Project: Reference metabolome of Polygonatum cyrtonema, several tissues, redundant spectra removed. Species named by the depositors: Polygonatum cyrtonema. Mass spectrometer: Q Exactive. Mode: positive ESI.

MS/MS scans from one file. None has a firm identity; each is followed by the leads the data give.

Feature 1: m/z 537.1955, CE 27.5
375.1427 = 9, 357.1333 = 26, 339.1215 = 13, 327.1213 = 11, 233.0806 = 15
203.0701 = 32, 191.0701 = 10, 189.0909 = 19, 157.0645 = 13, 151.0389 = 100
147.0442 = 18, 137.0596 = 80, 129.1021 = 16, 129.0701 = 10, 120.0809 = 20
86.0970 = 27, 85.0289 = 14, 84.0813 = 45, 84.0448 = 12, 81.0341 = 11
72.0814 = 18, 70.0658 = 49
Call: Mass differences fit C6H12O6 to 357.1333. Small ions: 157.0645 C11H9O+, 129.1021 C6H13N2O+, 129.0701 C10H9+, 120.0809 C8H10N+, 86.0970 C5H12N+, 85.0289 C4H5O2+, 84.0813 C5H10N+, 84.0448 C4H6NO+, 81.0341 C5H5O+, 72.0814 C4H10N+. No formula scored well. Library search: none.

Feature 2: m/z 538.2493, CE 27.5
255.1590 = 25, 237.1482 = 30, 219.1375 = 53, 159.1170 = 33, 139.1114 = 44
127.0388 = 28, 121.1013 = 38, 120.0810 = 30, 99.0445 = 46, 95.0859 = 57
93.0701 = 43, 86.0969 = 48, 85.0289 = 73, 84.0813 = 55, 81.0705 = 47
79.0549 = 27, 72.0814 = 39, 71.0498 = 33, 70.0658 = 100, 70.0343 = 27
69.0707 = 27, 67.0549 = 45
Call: Small ions: 159.1170 C12H15+, 127.0388 C6H7O3+, 121.1013 C9H13+, 120.0810 C8H10N+, 99.0445 C5H7O2+, 95.0859 C7H11+, 93.0701 C7H9+, 86.0969 C5H12N+, 85.0289 C4H5O2+, 84.0813 C5H10N+, 81.0705 C6H9+, 79.0549 C6H7+, 72.0814 C4H10N+, 71.0498 C4H7O+. No formula scored well. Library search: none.

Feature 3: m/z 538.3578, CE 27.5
376.3053 = 66 <C20H42NO5+ (loss of C6H10O5)>, 358.2949 = 100 <C20H40NO4+ (loss of C6H12O6)>, 340.2827 = 5, 300.0638 = 4, 272.2567 = 4
215.0818 = 4, 182.8783 = 3, 122.0811 = 21 <C4H12NO3+>, 104.1072 = 6 <C5H14NO+>, 104.0709 = 77 <C4H10NO2+>
86.0969 = 4 <C5H12N+>, 86.0605 = 19 <C4H8NO+>, 83.0860 = 7 <C6H11+>, 74.0601 = 3, 72.0815 = 4
70.0658 = 5 <C4H8N+>, 69.0705 = 9 <C5H9+>, 69.0341 = 11 <C4H5O+>, 60.0452 = 34 <C2H6NO+>, 58.0294 = 4 <C2H4NO+>
56.0501 = 8 <C3H6N+>, 55.0549 = 9 <C4H7+>
Call: Ion formula probably C26H52NO10+.

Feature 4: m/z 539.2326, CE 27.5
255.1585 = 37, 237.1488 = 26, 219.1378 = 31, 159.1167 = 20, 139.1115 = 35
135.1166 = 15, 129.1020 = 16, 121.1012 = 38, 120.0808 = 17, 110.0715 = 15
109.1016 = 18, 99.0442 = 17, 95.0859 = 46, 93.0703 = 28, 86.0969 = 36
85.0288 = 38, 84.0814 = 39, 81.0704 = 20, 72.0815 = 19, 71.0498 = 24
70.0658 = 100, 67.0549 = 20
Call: Small ions: 159.1167 C12H15+, 139.1115 C9H15O+, 135.1166 C10H15+, 129.1020 C6H13N2O+, 121.1012 C9H13+, 120.0808 C8H10N+, 110.0715 C5H8N3+, 109.1016 C8H13+, 99.0442 C5H7O2+, 95.0859 C7H11+, 93.0703 C7H9+, 86.0969 C5H12N+, 85.0288 C4H5O2+, 84.0814 C5H10N+, 81.0704 C6H9+, 71.0498 C4H7O+. No formula scored well. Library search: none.

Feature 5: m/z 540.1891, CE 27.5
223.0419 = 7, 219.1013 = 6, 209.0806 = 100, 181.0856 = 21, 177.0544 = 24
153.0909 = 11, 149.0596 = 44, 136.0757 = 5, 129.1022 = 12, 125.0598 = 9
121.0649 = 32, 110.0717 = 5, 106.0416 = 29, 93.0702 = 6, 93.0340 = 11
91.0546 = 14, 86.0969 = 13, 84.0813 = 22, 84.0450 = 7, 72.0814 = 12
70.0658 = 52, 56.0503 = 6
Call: Small ions: 136.0757 C8H10NO+, 129.1022 C6H13N2O+, 125.0598 C7H9O2+, 121.0649 C8H9O+, 110.0717 C5H8N3+, 93.0702 C7H9+, 93.0340 C6H5O+, 91.0546 C7H7+, 86.0969 C5H12N+, 84.0813 C5H10N+, 84.0450 C4H6NO+, 72.0814 C4H10N+. No formula scored well. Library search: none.

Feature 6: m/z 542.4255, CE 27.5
525.4001 = 4, 327.2009 = 23 <C14H31O8+>, 283.1744 = 3, 243.2314 = 5 <C15H31O2+>, 221.1378 = 6 <C10H21O5+>
199.2048 = 9, 177.1119 = 29 <C8H17O4+>, 141.1638 = 10 <C10H21+>, 133.0858 = 87 <C6H13O3+>, 117.0910 = 3
107.0704 = 4 <C4H11O3+>, 103.0754 = 6 <C5H11O2+>, 99.1171 = 7 <C7H15+>, 89.0602 = 100 <C4H9O2+>, 87.0446 = 8 <C4H7O2+>
85.1017 = 79 <C6H13+>, 83.0860 = 3, 73.0654 = 3, 71.0862 = 97 <C5H11+>, 59.0499 = 20 <C3H7O+>
58.0658 = 4, 57.0706 = 86 <C4H9+>
Call: Tentatively CCCCCCCCCCOCC(C)OCCOCCOCCOCCOCCOCCOCCO or a related isomer (C27H56O9, [M+NH4]+). Likely class: Organooxygen compounds.
Ranked candidates for C27H56O9 [M+NH4]+: 39% CCCCCCCCCCOCC(C)OCCOCCOCCOCCOCCOCCOCCO; 4% CCCCCCCCCCOCCCOCCOCCOCCOCCOCCOCCOCCO (in silico); 3% CCCCCCCCCCCOCCOCCOCCOCCOCCOCCOCCOCCO; 54% not listed

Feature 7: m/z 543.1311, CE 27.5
543.1312 = 100 <C21H28NaO15+ (precursor)>, 382.0826 = 1, 381.0787 = 26 <C15H18NaO10+ (loss of C6H10O5)>, 363.0684 = 4 <C15H16NaO9+ (loss of C6H12O6)>
Call: Ion formula probably C21H28NaO15+.

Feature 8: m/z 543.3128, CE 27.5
397.2445 = 4, 284.1602 = 33 <C13H22N3O4+>, 260.1602 = 21 <C11H22N3O4+>, 256.1653 = 13 <C12H22N3O3+>, 171.0764 = 4
147.0762 = 19 <C5H11N2O3+>, 143.1178 = 9 <C7H15N2O+>, 130.0499 = 16 <C5H8NO3+>, 129.1023 = 6 <C6H13N2O+>, 120.0809 = 6 <C8H10N+>
114.0551 = 9 <C5H8NO2+>, 101.0712 = 2, 86.0969 = 100 <C5H12N+>, 86.0606 = 4, 84.0813 = 18 <C5H10N+>
84.0449 = 11 <C4H6NO+>, 72.0814 = 5 <C4H10N+>, 70.0658 = 9 <C4H8N+>, 70.0294 = 2, 69.0706 = 7 <C5H9+>
60.0452 = 3, 56.0503 = 3
Call: C24H43N6O8+; most likely C24H42N6O8 as [M+H]+. No structure assigned.

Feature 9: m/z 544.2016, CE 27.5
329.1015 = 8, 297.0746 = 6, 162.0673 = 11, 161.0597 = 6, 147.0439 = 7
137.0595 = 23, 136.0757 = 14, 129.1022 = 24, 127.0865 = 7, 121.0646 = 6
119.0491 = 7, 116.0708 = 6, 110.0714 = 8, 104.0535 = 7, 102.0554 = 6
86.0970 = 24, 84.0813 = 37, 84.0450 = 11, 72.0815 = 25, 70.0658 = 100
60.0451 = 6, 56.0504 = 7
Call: Small ions: 136.0757 C8H10NO+, 129.1022 C6H13N2O+, 127.0865 C6H11N2O+, 121.0646 C8H9O+, 116.0708 C5H10NO2+, 110.0714 C5H8N3+, 102.0554 C4H8NO2+, 86.0970 C5H12N+, 84.0813 C5H10N+, 84.0450 C4H6NO+. No formula scored well. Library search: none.

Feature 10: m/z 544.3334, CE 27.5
413.2392 = 10 <C19H33N4O6+ (loss of C6H13NO2)>, 385.2438 = 5 <C18H33N4O5+ (loss of C7H13NO3)>, 300.1551 = 68 <C13H22N3O5+>, 272.1597 = 6, 245.1857 = 20 <C12H25N2O3+>
213.1595 = 17 <C11H21N2O2+>, 201.0868 = 80 <C8H13N2O4+>, 185.1649 = 13 <C10H21N2O+>, 173.0920 = 56 <C7H13N2O3+>, 155.0813 = 15 <C7H11N2O2+>
147.0441 = 7 <C9H7O2+>, 129.1021 = 6 <C6H13N2O+>, 127.0864 = 4 <C6H11N2O+>, 120.0808 = 7 <C8H10N+>, 102.0553 = 50 <C4H8NO2+>
86.0970 = 84 <C5H12N+>, 84.0814 = 11 <C5H10N+>, 84.0450 = 17 <C4H6NO+>, 72.0815 = 100 <C4H10N+>, 70.0658 = 40 <C4H8N+>
56.0503 = 4 <C3H6N+>, 55.0551 = 10 <C4H7+>
Call: C25H46N5O8+; most likely C25H45N5O8 as [M+H]+. No structure assigned. Likely class: Carboxylic acids and derivatives.
Ranked candidates for C25H45N5O8 [M+H]+: 5% CCC(C)C(NC(=O)C(CC(C)C)NC(=O)C(NC(=O)C(CCC(N)=O)NC(=O)C(C)O)C(C)C)C(=O)O (in silico); 3% CCC(C)C(NC(=O)C(CC(C)C)NC(=O)C(C)NC(=O)C(CCC(=O)O)NC(=O)C(N)C(C)C)C(=O)O (in silico); 3% CCC(C)C(NC(=O)C(C)NC(=O)C(NC(=O)C(N)C(C)C)C(C)CC)C(=O)NC(CCC(=O)O)C(=O)O; 89% not listed

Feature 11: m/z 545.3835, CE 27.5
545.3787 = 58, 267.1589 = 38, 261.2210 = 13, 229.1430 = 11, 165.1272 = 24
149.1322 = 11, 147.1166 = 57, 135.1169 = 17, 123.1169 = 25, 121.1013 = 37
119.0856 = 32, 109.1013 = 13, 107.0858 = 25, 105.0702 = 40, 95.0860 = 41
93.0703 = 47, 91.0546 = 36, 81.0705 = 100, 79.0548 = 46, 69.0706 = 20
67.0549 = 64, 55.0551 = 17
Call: Small ions: 165.1272 C11H17O+, 149.1322 C11H17+, 147.1166 C11H15+, 135.1169 C10H15+, 123.1169 C9H15+, 121.1013 C9H13+, 119.0856 C9H11+, 109.1013 C8H13+, 107.0858 C8H11+, 105.0702 C8H9+, 95.0860 C7H11+, 93.0703 C7H9+, 91.0546 C7H7+, 81.0705 C6H9+, 79.0548 C6H7+. No formula scored well. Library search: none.

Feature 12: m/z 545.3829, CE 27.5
545.3827 = 52 <C33H53O6+ (precursor)>, 267.1588 = 49 <C15H23O4+>, 261.2211 = 17 <C18H29O+>, 165.1274 = 29 <C11H17O+>, 147.1166 = 60 <C11H15+>
135.1167 = 11 <C10H15+>, 133.1010 = 9 <C10H13+>, 123.1167 = 25 <C9H15+>, 121.1011 = 34 <C9H13+>, 119.0856 = 31 <C9H11+>
109.1014 = 11 <C8H13+>, 107.0857 = 27 <C8H11+>, 105.0701 = 41 <C8H9+>, 95.0859 = 40 <C7H11+>, 93.0702 = 46 <C7H9+>
91.0546 = 34 <C7H7+>, 83.0861 = 9 <C6H11+>, 81.0704 = 100 <C6H9+>, 79.0548 = 46 <C6H7+>, 69.0706 = 16 <C5H9+>
67.0549 = 54 <C5H7+>, 55.0550 = 17 <C4H7+>
Call: Ion formula probably C33H53O6+.

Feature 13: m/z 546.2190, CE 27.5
365.1448 = 7 <C16H21N4O6+ (loss of C9H11NO3)>, 278.1130 = 27 <C13H16N3O4+>, 269.1125 = 12 <C10H15N5O4+•>, 261.0865 = 13 <C13H13N2O4+>, 251.1011 = 6
250.1182 = 56 <C12H16N3O3+>, 233.0916 = 11 <C12H13N2O3+>, 200.0662 = 7 <C7H10N3O4+>, 191.0811 = 8 <C10H11N2O2+>, 188.0702 = 14 <C11H10NO2+>
182.0808 = 9 <C9H12NO3+>, 160.0756 = 8 <C10H10NO+>, 146.0597 = 34 <C9H8NO+>, 136.0755 = 100 <C8H10NO+>, 119.0492 = 13 <C8H7O+>
107.0493 = 16 <C7H7O+>, 91.0546 = 12 <C7H7+>, 87.0557 = 7 <C3H7N2O+>, 85.0401 = 17 <C3H5N2O+>, 72.0814 = 6 <C4H10N+>
70.0658 = 11 <C4H8N+>, 60.0451 = 14 <C2H6NO+>
Call: C25H32N5O9+; most likely C25H31N5O9 as [M+H]+. No structure assigned.
Ranked candidates for C25H31N5O9 [M+H]+: 9% NC(=O)CC(N)C(=O)NC(Cc1ccc(O)cc1)C(=O)NC(CO)C(=O)NC(Cc1ccc(O)cc1)C(=O)O (in silico); 3% NC(=O)CC(N)C(=O)NC(Cc1ccc(O)cc1)C(=O)NC(Cc1ccc(O)cc1)C(=O)NC(CO)C(=O)O (in silico); 88% not listed

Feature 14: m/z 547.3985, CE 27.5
529.3909 = 22 <C33H53O5+ (loss of H2O)>, 333.2415 = 47, 271.1901 = 45 <C15H27O4+>, 259.2054 = 70 <C18H27O+>, 241.1953 = 37 <C18H25+>
175.1478 = 23 <C13H19+>, 161.1323 = 71 <C12H17+>, 147.1166 = 42 <C11H15+>, 135.1166 = 29 <C10H15+>, 133.1008 = 49 <C10H13+>
121.1013 = 24 <C9H13+>, 119.0856 = 67 <C9H11+>, 107.0859 = 32 <C8H11+>, 105.0701 = 64 <C8H9+>, 95.0859 = 90 <C7H11+>
93.0703 = 56 <C7H9+>, 91.0546 = 57 <C7H7+>, 81.0704 = 100 <C6H9+>, 79.0548 = 46 <C6H7+>, 69.0705 = 30 <C5H9+>
67.0549 = 72 <C5H7+>, 55.0550 = 26 <C4H7+>
Call: Ion formula probably C33H55O6+.

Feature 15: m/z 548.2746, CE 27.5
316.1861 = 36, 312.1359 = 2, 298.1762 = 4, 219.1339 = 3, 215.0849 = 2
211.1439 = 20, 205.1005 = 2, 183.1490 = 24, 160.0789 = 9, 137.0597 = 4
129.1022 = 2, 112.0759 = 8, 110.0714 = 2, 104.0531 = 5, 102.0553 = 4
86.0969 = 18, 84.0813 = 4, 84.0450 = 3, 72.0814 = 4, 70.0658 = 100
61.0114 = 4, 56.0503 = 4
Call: Small ions: 112.0759 C6H10NO+, 86.0969 C5H12N+. No formula scored well. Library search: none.
